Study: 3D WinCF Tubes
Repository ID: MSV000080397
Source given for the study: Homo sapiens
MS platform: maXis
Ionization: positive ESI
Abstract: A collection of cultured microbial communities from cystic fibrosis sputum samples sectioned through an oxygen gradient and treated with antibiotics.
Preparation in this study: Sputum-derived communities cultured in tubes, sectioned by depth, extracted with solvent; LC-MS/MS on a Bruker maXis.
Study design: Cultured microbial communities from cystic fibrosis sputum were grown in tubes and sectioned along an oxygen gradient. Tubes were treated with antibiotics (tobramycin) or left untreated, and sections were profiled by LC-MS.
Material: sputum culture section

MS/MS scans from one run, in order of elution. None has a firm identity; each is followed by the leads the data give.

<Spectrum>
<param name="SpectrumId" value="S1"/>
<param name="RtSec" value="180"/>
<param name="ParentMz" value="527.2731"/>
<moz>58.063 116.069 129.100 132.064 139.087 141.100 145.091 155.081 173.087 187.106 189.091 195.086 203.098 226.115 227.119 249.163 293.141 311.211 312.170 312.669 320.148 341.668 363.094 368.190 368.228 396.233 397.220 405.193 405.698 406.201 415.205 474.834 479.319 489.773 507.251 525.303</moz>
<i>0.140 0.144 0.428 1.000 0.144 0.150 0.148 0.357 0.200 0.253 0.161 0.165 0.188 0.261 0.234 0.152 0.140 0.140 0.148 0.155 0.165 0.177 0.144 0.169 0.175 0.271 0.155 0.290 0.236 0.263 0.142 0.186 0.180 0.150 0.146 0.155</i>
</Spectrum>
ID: Small ions: 132.064 C5H10NO3+, 116.069 C5H10NO2+.

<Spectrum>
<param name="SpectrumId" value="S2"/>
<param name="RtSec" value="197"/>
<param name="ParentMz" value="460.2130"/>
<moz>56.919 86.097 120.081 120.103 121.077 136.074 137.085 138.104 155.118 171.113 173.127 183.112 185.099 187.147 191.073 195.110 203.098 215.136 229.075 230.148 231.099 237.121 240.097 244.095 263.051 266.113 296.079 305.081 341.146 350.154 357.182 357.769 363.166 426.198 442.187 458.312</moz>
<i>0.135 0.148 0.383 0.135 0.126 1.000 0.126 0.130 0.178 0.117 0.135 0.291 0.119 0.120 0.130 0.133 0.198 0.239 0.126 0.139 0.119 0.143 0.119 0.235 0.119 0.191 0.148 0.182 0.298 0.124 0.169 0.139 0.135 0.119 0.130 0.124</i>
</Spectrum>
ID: Small ions: 120.081 C8H10N+, 86.097 C5H12N+. Possible markers: 120.081 (phenylalanine immonium).

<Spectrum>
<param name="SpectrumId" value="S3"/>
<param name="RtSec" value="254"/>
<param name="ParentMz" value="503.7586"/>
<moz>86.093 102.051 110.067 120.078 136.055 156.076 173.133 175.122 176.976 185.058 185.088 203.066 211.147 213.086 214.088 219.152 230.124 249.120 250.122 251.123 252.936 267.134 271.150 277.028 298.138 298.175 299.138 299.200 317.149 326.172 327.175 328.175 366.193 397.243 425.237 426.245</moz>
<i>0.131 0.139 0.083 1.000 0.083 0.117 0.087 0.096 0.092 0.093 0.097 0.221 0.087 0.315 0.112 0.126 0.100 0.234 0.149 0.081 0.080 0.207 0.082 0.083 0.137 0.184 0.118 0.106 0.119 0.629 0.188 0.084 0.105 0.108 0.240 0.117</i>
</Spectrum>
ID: Small ions: 173.133 C13H17+.

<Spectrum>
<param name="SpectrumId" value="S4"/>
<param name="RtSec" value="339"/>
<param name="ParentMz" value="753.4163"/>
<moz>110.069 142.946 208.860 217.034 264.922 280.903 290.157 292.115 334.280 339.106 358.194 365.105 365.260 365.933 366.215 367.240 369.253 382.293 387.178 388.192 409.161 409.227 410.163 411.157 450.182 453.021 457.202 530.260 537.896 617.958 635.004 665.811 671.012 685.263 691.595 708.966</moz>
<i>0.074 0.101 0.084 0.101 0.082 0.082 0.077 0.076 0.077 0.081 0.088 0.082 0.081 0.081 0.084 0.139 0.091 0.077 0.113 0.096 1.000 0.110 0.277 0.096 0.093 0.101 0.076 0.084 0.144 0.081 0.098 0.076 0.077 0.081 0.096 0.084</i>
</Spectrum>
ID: Not annotated.

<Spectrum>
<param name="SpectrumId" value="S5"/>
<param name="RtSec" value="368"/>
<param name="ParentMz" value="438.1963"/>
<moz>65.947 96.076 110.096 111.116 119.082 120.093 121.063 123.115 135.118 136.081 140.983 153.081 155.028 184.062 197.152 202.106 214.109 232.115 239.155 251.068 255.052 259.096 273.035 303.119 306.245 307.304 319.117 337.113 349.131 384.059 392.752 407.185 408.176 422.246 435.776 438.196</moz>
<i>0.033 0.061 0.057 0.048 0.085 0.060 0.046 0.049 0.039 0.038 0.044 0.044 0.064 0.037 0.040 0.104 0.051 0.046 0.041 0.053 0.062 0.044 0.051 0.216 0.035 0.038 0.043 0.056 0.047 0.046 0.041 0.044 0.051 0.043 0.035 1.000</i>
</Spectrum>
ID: Small ions: 111.116 C8H15+, 110.096 C7H12N+.

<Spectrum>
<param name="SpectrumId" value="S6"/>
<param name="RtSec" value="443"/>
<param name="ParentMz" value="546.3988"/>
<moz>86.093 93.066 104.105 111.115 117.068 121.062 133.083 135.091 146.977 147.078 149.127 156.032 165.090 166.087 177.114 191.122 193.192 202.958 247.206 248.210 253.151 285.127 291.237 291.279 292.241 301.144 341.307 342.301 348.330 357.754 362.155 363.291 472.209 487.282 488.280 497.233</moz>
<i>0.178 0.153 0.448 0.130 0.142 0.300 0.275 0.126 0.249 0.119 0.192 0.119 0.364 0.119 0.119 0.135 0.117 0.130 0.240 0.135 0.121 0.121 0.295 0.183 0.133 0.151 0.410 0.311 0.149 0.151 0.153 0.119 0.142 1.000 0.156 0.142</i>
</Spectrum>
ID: Small ions: 149.127 C6H17N2O2+.

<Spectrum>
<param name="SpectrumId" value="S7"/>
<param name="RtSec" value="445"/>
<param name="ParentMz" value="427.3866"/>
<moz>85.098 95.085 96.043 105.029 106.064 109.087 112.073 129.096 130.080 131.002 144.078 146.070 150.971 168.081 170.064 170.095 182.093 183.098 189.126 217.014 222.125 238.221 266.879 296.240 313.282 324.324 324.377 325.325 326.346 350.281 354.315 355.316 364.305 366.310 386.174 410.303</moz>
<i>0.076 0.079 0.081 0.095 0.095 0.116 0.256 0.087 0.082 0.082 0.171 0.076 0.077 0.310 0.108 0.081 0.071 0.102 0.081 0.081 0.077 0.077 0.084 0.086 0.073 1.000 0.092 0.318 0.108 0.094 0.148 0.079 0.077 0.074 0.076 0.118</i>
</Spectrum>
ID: C25H51N2O3+; most likely C25H50N2O3 as [M+H]+. No structure assigned. This scan alone may not settle the call. Estimated probability 0.73.
Peak assignments: 95.085 C7H11+ | 96.043 C5H6NO+ | 105.029 C2H5N2O3+ | 106.064 C7H8N+ | 189.126 C13H17O+ | 313.282 C18H37N2O2+ | 324.324 C21H42NO+
Candidates for C25H50N2O3 [M+H]+, with the chance of each: carboxymethyl-dimethyl-[3-(octadecanoylamino)propyl]azanium, CCCCCCCCCCCCCCCCCC(=O)NCCC[N+](C)(C)CC(=O)[O-] (31%) | CC(C)CCCCCCCCCCCCCCC(=O)NCCC[N+](C)(C)CC(=O)[O-] (7%) | none of these (62%)

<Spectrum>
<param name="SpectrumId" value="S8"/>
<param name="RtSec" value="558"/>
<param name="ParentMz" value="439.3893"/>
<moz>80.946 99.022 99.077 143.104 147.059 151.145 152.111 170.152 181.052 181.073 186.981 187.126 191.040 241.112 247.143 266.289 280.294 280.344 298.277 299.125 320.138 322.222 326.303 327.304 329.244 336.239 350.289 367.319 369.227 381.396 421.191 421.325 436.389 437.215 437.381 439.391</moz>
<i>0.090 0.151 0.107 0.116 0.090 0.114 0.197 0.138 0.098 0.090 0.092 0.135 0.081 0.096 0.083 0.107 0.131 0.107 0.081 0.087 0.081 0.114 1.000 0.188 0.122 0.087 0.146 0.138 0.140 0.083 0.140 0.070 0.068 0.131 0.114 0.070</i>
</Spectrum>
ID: Tentative formulas, best first: C26H51N2O3+ (37% of fragment height).

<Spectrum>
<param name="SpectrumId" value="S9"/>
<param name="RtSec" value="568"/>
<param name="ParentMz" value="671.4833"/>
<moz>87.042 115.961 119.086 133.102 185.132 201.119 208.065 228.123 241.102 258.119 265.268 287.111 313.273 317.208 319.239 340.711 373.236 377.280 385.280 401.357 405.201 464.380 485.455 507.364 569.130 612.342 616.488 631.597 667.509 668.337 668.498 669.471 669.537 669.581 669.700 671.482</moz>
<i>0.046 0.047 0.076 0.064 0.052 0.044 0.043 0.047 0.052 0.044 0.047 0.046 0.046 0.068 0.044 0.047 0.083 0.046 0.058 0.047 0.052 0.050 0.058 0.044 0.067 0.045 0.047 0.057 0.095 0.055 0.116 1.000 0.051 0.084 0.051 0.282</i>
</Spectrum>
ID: Small ions: 133.102 C10H13+, 119.086 C9H11+.

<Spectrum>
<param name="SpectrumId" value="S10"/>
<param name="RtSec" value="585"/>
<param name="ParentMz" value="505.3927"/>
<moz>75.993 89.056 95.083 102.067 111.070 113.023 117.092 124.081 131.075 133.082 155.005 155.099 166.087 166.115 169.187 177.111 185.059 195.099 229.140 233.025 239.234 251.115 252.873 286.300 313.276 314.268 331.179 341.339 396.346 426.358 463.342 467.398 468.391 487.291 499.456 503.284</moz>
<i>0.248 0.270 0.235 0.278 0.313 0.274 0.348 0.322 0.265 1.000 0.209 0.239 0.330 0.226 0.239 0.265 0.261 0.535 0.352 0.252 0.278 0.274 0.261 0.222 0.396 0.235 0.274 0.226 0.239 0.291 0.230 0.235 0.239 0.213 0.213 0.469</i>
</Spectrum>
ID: Tentative composition C31H53O5+. This scan alone may not settle the call. Much of the strong signal is not assigned to this ion.

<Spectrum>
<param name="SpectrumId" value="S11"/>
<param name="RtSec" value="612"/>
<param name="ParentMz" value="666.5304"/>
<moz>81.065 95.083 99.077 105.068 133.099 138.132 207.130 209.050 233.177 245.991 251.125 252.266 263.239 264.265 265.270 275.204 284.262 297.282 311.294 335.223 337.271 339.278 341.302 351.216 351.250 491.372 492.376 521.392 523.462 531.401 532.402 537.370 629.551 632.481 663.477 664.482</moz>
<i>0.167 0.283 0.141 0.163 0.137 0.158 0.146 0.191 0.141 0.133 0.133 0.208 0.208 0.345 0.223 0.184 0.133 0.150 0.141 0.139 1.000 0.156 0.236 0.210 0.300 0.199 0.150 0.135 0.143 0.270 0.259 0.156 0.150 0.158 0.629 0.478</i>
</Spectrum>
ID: Tentative composition C39H72NO7+.

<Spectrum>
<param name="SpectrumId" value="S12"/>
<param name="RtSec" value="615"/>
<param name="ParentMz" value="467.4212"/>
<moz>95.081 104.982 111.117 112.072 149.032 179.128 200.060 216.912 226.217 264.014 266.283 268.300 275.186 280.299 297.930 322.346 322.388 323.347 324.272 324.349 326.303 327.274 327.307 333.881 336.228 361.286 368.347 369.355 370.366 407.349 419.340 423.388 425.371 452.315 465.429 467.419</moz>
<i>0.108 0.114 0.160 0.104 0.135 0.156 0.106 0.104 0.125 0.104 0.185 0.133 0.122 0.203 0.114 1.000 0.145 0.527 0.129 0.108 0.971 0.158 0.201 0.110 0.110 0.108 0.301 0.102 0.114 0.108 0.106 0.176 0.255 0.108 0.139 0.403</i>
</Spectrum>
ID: Neutral losses: C3H6 to 425.371. Small ions: 111.117 C8H15+.

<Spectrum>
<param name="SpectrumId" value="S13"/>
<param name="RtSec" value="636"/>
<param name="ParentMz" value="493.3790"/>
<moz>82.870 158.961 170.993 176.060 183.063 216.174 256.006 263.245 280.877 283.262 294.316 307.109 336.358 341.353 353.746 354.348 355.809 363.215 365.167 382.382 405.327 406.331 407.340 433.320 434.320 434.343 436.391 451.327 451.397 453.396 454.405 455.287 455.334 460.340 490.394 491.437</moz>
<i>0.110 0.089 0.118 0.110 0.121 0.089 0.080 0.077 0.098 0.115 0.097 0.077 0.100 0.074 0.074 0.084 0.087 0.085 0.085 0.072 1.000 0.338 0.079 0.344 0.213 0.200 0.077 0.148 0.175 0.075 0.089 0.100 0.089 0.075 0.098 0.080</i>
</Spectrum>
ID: Tentative formulas, best first: C32H49N2O2+ (57% of fragment height).

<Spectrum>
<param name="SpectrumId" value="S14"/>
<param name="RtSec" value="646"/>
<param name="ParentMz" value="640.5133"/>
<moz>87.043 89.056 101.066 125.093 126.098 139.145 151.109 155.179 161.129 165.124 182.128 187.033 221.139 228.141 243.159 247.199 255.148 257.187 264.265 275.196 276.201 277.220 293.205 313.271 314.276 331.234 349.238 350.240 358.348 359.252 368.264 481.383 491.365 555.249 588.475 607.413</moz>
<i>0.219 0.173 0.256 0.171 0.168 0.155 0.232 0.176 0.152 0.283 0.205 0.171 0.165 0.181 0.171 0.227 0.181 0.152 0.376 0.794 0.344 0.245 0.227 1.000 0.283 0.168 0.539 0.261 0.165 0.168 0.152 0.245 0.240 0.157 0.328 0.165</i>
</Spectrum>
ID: Small ions: 155.179 C11H23+, 87.043 C4H7O2+.

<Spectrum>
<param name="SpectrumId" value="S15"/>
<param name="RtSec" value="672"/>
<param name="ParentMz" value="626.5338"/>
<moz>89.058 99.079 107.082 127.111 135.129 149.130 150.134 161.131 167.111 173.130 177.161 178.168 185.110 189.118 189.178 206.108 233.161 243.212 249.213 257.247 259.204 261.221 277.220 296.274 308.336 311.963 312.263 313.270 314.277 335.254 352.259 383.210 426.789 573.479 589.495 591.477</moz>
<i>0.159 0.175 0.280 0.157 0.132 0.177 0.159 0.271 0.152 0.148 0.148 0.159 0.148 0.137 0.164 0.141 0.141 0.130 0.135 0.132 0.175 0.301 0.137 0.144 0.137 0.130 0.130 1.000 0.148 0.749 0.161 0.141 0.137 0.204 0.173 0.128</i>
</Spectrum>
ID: Tentative composition C37H72NO6+. Much of the strong signal is not assigned to this ion.

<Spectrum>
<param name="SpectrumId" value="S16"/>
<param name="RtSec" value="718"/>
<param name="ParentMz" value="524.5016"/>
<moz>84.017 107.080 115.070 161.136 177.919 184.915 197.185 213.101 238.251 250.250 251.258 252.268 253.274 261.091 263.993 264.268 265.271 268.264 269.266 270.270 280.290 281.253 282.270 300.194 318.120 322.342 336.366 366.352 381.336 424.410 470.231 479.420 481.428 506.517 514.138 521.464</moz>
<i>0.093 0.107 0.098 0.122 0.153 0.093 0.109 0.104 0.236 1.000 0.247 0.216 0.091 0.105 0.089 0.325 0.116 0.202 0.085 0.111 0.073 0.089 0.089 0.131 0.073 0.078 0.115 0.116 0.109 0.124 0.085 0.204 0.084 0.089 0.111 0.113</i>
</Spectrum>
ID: Tentative composition C33H66NO3+. Estimated probability 0.60.
Peak assignments: 238.251 C16H32N+ | 250.250 C17H32N+ | 252.268 C17H34N+ | 264.268 C18H34N+ | 268.264 C17H34NO+ | 381.336 C24H45O3+ | 424.410 C27H54NO2+

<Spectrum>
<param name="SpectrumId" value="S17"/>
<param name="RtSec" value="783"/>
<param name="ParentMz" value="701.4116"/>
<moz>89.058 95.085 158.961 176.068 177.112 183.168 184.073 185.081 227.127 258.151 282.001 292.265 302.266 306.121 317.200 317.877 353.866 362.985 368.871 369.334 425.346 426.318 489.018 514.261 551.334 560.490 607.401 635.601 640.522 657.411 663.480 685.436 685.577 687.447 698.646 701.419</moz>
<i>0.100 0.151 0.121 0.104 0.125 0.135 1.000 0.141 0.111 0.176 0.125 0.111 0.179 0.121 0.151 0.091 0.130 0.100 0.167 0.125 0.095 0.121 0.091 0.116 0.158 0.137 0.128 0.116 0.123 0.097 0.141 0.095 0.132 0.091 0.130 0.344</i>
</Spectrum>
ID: Small ions: 95.085 C7H11+, 89.058 C4H9O2+.
